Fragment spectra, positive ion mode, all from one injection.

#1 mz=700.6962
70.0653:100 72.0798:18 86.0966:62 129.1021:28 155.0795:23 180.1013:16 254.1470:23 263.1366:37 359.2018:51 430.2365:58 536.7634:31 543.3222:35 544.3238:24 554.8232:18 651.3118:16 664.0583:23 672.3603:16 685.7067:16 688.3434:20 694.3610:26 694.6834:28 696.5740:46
By mass alone: 129.1021 C6H13N2O+, 86.0966 C5H12N+, 70.0653 C4H8N+. Possible markers: 86.0966 (leucine or isoleucine immonium), 70.0653 (proline immonium). Formula: undetermined. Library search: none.

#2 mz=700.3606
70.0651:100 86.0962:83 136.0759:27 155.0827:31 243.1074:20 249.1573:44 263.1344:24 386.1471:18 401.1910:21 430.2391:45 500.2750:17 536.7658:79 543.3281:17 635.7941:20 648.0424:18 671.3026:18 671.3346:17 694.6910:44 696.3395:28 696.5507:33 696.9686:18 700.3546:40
By mass alone: 136.0759 C8H10NO+, 86.0962 C5H12N+, 70.0651 C4H8N+. Possible markers: 136.0759 (tyrosine immonium), 86.0962 (leucine or isoleucine immonium), 70.0651 (proline immonium). Formula: undetermined. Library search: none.

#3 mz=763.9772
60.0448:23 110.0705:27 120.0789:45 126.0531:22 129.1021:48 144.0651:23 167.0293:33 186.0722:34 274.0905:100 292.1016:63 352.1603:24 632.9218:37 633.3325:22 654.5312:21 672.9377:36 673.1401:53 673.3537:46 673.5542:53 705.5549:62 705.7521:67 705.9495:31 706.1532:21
By mass alone: 144.0651 C6H10NO3+, 129.1021 C6H13N2O+. Formula: undetermined. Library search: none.

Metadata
Organism or sample type: Homo sapiens
MS platform: 6545 Q-TOF LC/MS
Study: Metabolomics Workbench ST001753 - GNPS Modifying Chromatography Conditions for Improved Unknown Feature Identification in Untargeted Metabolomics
Tags: GNPS
MassIVE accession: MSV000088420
